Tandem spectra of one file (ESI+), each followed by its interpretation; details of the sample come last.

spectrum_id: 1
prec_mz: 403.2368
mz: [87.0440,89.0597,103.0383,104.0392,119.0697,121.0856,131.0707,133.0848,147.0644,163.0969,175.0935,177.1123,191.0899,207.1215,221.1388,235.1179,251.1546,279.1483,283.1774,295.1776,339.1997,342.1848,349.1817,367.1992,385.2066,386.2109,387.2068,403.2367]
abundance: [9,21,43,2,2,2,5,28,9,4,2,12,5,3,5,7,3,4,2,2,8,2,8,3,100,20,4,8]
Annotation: Reads as magnesium adduct ion (MgC14H36N4O6Na+). Observed at 2.5 min.

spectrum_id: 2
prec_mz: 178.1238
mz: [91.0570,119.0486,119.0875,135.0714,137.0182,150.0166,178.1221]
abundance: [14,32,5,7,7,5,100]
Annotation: Ion formula C11H16NO+; adduct and structure open. Observed at 1.9 min.

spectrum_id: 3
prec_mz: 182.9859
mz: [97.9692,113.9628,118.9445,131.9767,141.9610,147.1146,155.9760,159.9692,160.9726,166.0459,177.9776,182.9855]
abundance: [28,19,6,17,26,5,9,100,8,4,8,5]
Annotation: Likely inorganic or metal-containing ion. Observed at 1.2 min.

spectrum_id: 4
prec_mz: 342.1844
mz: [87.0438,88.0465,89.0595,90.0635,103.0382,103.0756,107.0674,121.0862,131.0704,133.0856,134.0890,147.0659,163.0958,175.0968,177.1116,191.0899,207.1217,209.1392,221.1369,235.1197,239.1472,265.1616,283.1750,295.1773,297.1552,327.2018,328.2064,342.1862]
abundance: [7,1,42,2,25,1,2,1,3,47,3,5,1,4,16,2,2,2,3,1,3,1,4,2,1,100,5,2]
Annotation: Reads as magnesium adduct ion (MgC18H28N3S+). Observed at 2.4 min.

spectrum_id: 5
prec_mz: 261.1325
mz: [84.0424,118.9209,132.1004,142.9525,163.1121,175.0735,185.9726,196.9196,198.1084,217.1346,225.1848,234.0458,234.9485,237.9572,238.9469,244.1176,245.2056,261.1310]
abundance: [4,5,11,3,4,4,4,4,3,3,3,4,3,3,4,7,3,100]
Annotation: Best ion formula, uncertain: C10H22NaO6+. This ion alone may not settle the call. Observed at 1.7 min.

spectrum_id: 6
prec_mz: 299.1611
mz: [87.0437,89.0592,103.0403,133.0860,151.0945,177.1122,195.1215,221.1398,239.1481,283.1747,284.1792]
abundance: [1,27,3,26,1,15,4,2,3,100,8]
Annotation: By mass alone: 133.0860 C6H13O3+, 89.0592 C4H9O2+. Formula: undetermined. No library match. Observed at 2.1 min.

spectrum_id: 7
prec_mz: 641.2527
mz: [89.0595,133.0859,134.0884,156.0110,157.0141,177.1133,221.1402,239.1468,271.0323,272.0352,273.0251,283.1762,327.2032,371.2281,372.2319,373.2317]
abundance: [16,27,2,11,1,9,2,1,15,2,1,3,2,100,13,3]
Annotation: By mass alone: 133.0859 C6H13O3+, 89.0595 C4H9O2+. Formula: undetermined. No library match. Observed at 2.5 min.

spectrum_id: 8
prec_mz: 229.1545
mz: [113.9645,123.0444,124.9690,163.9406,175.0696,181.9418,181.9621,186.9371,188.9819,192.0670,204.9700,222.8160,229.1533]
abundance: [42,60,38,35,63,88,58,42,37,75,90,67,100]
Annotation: Best ion formula, uncertain: C11H21N2O3+. This scan alone may not settle the call. Some main peaks are unassigned, so the spectrum may be mixed. Observed at 1.0 min.

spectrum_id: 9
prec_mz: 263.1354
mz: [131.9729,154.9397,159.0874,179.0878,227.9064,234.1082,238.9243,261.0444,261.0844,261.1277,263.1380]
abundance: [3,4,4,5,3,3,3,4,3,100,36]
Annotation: Best ion formula, uncertain: C12H20N2NaO3+. This ion alone may not settle the call. Observed at 1.8 min.

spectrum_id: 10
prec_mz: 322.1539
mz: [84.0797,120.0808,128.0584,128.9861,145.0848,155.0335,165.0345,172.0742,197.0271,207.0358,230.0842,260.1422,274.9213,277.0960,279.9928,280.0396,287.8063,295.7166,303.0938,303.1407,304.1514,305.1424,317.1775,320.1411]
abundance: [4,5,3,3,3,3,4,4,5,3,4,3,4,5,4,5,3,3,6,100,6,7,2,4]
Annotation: Best ion formula, uncertain: C19H20N3O2+. This scan alone may not settle the call. Observed at 2.0 min.

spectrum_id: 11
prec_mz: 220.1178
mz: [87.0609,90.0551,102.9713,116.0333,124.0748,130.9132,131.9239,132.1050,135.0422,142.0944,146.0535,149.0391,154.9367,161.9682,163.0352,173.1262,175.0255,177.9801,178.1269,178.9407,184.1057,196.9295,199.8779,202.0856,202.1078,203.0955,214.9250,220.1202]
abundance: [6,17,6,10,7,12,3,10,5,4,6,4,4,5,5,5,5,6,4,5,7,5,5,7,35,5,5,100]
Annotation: Losses from the precursor: H2O to 202.1078. By mass alone: 116.0333 C4H6NO3+, 90.0551 C3H8NO2+. Formula: undetermined. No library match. Observed at 0.8 min.

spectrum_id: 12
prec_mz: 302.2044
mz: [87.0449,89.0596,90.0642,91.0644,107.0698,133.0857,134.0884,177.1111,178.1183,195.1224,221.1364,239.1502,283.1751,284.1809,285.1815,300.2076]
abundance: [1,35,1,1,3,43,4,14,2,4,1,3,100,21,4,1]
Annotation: Reads as magnesium adduct ion (MgC16H31O2Na+). Observed at 2.2 min.

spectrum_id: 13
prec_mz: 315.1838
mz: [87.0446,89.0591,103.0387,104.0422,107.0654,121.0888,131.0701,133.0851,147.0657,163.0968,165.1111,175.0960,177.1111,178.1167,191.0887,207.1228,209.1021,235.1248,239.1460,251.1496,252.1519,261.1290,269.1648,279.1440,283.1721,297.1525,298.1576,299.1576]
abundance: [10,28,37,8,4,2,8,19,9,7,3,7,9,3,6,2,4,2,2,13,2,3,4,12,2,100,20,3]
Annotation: Reads as magnesium adduct ion (MgC15H31O3S+). Observed at 2.2 min.

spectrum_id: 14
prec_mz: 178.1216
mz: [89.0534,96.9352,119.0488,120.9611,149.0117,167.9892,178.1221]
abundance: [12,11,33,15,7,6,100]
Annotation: Ion formula C11H16NO+; adduct and structure open. This scan alone may not settle the call. Observed at 1.8 min.

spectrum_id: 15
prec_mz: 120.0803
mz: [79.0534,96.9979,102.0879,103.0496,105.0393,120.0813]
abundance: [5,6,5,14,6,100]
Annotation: Best ion formula, uncertain: C8H10N+. Observed at 0.7 min.

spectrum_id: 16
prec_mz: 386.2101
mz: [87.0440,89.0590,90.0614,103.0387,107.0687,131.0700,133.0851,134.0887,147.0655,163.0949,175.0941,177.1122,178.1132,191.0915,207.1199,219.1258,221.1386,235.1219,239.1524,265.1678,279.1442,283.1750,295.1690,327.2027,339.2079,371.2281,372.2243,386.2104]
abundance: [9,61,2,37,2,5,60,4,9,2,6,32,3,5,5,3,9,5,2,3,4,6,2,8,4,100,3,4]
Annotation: Reads as magnesium adduct ion (MgC13H34N2O9+). Observed at 2.5 min.

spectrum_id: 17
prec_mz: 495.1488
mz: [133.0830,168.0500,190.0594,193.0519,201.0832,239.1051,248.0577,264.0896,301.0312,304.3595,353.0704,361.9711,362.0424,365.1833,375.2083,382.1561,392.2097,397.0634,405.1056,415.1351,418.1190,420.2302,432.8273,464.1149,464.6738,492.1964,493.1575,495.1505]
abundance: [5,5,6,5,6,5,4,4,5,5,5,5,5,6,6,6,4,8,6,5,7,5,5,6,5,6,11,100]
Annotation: Best ion formula, uncertain: C19H28KN4O9+. This ion alone may not settle the call. Observed at 2.3 min.
Assigned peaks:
- m/z 168.0500 C4H10NO6+
- m/z 190.0594 C4H13KN3O3+
- m/z 193.0519 C13H7NO+•
- m/z 248.0577 C13H11KN3+
- m/z 264.0896 C14H15KN3+
- m/z 362.0424 C18H13KNO5+
- m/z 365.1833 C17H25N4O5+
- m/z 397.0634 C14H18KN2O9+ (loss of C5H10N2)
- m/z 405.1056 C17H22KN2O7+ (loss of C2H6N2O2)
- m/z 418.1190 C14H25KN3O9+ (loss of C5H3N)
- m/z 495.1505 precursor

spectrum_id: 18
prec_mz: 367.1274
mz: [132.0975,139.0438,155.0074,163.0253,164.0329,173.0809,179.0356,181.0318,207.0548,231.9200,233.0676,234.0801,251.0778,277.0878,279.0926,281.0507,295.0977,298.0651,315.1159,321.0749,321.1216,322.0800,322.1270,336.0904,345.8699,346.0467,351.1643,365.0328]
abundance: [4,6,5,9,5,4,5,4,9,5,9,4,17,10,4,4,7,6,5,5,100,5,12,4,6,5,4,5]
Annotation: Best ion formula, uncertain: C20H19N2O5+. This scan alone may not settle the call. Observed at 2.1 min.
Assigned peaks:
- m/z 155.0074 C5H3N2O4+
- m/z 164.0329 C8H6NO3+
- m/z 173.0809 C8H13O4+
- m/z 207.0548 C13H7N2O+
- m/z 251.0778 C12H13NO5+•
- m/z 295.0977 C18H15O4+ (loss of C2H4N2O)
- m/z 321.0749 C19H13O5+ (loss of CH6N2)
- m/z 321.1216 C19H17N2O3+ (loss of CH2O2)

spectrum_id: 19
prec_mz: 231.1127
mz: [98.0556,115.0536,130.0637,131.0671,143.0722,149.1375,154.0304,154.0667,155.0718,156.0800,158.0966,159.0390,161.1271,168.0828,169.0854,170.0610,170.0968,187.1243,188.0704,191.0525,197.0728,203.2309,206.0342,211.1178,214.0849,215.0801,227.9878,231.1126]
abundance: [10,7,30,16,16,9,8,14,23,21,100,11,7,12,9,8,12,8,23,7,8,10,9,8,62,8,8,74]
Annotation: Likely formula C13H14N2O2 ([M+H]+, ion C13H15N2O2+). Observed at 2.2 min.
Assigned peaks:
- m/z 115.0536 C9H7+
- m/z 143.0722 C10H9N+•
- m/z 155.0718 C11H9N+•
- m/z 156.0800 C11H10N+ (loss of C2H5NO2)
- m/z 158.0966 C11H12N+ (loss of C2H3NO2)
- m/z 170.0968 C12H12N+ (loss of CH3NO2)
- m/z 188.0704 C11H10NO2+ (loss of C2H5N)
- m/z 214.0849 C13H12NO2+ (loss of NH3)
- m/z 215.0801 C12H11N2O2+ (loss of CH4)
- m/z 231.1126 precursor
Possible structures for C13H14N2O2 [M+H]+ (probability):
- Tetrahydroharman-3-carboxylic acid, CC1NC(C(=O)O)Cc2c1[nH]c1ccccc21 20%
- something else 80%

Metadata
Source: Homo sapiens
Acquired on: maXis
Study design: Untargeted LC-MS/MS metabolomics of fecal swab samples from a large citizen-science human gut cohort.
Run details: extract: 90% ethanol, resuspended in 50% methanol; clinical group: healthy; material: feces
Project: AmericanGut3K dataset
Accession: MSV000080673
